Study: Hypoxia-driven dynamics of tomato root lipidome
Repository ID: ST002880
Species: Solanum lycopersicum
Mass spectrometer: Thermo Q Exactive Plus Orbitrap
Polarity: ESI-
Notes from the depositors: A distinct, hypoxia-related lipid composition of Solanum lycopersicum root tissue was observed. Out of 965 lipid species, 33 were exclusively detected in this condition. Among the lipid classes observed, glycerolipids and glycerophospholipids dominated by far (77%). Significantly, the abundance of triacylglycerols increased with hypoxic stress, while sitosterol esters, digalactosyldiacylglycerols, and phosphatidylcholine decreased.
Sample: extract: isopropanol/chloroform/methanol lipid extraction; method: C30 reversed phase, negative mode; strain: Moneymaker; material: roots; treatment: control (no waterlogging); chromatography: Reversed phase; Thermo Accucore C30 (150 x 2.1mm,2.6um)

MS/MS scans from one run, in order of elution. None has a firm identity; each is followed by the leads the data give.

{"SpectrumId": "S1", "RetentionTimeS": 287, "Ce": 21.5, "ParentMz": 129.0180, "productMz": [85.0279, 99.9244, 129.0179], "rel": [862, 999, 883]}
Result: Reads as inorganic or metal-containing ion. This scan alone may not settle the call. Confidence 0.78. The spectrum may be mixed.

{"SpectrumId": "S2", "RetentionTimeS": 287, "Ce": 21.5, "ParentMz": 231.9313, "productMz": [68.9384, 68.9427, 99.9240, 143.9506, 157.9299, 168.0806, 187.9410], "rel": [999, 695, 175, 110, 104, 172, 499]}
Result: Reads as inorganic or metal-containing ion. Confidence 0.65. The spectrum may be mixed.

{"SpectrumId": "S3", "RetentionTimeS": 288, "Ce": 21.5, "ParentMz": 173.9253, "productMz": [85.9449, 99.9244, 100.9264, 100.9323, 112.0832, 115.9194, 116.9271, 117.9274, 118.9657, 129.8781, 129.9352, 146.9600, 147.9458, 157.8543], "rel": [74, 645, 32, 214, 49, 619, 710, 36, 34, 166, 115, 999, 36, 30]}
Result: Reads as inorganic or metal-containing ion. Confidence 0.80.

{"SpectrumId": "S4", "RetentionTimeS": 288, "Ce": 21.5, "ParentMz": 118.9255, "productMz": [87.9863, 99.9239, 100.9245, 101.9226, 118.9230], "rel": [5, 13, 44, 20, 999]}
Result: Reads as inorganic or metal-containing ion. Confidence 0.80.

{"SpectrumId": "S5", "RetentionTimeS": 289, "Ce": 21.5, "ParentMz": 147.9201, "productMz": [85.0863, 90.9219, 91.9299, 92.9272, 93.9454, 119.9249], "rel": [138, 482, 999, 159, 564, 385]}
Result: Reads as inorganic or metal-containing ion. Confidence 0.80.

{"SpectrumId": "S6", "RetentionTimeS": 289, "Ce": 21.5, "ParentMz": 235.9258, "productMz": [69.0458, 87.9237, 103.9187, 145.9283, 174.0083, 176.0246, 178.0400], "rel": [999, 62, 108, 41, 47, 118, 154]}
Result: Reads as inorganic or metal-containing ion. This scan alone may not settle the call. Confidence 0.78.

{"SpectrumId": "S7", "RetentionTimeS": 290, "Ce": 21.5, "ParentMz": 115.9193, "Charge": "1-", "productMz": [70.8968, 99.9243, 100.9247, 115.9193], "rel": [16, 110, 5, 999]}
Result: Reads as inorganic or metal-containing ion. This scan alone may not settle the call. Confidence 0.78.

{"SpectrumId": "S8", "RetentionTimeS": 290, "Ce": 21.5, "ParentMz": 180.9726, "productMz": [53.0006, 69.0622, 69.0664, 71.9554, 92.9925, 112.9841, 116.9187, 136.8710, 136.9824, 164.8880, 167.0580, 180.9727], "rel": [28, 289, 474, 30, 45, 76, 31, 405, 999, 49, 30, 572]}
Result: Reads as inorganic or metal-containing ion. Confidence 0.80.

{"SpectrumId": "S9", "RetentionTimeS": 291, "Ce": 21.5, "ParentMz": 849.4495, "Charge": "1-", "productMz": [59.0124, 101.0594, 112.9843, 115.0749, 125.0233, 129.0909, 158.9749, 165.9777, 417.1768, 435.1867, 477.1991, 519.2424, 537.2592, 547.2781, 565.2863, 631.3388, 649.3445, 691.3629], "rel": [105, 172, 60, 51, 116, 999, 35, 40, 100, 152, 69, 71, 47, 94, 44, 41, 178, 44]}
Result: Best ion formula, uncertain: C41H69O18-.

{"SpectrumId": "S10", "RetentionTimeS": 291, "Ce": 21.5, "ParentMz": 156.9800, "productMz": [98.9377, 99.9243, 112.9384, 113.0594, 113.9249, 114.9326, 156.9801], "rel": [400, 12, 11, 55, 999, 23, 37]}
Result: Reads as inorganic or metal-containing ion. Confidence 0.80.

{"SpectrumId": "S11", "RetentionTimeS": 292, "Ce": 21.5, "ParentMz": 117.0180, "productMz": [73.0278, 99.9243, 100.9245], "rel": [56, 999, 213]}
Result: Reads as inorganic or metal-containing ion. Confidence 0.80. The spectrum may be mixed.

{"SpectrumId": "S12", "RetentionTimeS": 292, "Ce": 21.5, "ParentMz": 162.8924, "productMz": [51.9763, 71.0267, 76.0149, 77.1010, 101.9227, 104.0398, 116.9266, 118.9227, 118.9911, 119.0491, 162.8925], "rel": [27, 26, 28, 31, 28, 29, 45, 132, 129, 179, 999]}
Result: Reads as inorganic or metal-containing ion. This scan alone may not settle the call. Confidence 0.78. The spectrum may be mixed.

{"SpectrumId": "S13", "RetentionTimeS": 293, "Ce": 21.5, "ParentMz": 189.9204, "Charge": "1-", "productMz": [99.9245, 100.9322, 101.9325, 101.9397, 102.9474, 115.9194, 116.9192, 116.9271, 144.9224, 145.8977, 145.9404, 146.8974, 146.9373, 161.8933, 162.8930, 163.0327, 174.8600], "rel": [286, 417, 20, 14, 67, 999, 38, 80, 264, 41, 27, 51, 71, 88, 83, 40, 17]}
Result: Reads as inorganic or metal-containing ion. Confidence 0.80.

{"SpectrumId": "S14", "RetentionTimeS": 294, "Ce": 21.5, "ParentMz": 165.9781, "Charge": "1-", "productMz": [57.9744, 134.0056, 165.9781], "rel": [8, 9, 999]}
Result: Reads as inorganic or metal-containing ion. This scan alone may not settle the call. Confidence 0.78.

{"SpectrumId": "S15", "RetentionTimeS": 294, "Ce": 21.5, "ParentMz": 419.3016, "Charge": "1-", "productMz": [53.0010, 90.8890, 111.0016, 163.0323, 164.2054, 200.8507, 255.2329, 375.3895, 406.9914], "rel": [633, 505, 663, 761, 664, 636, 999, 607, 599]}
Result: Best ion formula, uncertain: C22H43O7-. This scan alone may not settle the call. Some main peaks are unassigned, so the spectrum may be mixed.

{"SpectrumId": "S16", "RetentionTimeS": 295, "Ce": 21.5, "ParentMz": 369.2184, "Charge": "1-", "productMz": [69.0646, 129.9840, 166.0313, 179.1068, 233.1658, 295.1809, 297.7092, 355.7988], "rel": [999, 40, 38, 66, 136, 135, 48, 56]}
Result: Best ion formula, uncertain: C22H29N2O3-. This scan alone may not settle the call. Some main peaks are unassigned, so the spectrum may be mixed.

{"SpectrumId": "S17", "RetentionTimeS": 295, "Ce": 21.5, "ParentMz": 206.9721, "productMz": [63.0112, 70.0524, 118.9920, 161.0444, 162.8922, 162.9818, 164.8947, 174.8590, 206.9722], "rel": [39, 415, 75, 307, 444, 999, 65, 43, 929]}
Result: Reads as inorganic or metal-containing ion. Confidence 0.80. The spectrum may be mixed.

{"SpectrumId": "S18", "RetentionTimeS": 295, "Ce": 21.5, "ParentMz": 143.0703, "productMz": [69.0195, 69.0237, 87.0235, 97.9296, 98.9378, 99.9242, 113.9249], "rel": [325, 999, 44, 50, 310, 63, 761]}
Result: Reads as inorganic or metal-containing ion. This scan alone may not settle the call. Confidence 0.78. The spectrum may be mixed.

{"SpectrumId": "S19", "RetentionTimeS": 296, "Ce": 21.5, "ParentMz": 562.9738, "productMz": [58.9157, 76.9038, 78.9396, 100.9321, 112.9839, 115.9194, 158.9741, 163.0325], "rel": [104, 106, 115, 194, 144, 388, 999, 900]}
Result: Reads as inorganic or metal-containing ion. Confidence 0.80.

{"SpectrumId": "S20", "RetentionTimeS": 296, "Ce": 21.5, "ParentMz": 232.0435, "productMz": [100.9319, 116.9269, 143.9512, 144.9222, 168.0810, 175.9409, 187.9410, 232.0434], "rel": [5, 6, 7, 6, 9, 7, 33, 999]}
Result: Reads as inorganic or metal-containing ion. Confidence 0.80.

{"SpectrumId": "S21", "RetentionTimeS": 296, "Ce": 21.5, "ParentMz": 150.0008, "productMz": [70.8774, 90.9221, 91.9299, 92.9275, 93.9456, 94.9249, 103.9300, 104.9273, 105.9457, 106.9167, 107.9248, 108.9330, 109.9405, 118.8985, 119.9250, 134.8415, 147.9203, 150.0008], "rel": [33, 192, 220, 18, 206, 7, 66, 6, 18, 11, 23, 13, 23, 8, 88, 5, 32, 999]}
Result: Reads as inorganic or metal-containing ion. Confidence 0.80. The spectrum may be mixed.

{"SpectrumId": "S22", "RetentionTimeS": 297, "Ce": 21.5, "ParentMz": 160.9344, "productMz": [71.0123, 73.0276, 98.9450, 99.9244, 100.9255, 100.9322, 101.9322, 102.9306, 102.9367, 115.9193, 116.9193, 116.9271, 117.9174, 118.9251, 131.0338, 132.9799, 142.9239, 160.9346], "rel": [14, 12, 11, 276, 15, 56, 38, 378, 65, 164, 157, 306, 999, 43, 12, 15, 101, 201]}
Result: Reads as inorganic or metal-containing ion. Confidence 0.80. The spectrum may be mixed.

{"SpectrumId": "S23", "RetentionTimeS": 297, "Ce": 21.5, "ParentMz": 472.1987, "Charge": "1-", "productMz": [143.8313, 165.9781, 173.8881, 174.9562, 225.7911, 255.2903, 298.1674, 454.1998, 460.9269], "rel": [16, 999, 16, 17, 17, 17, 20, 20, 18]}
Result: Tentative formulas, best first: C25H30NO8- (score 0.42, explains 48%). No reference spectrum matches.

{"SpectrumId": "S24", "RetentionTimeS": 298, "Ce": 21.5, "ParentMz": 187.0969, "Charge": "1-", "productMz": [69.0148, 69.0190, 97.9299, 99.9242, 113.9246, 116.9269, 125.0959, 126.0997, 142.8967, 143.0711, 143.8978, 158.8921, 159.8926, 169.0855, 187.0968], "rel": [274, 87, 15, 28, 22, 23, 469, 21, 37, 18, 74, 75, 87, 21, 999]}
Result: Reads as inorganic or metal-containing ion. This scan alone may not settle the call. Confidence 0.78.

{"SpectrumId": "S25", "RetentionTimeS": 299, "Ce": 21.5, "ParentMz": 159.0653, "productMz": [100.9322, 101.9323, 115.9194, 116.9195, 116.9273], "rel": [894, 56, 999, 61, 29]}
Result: Reads as inorganic or metal-containing ion. Confidence 0.80. The spectrum may be mixed.
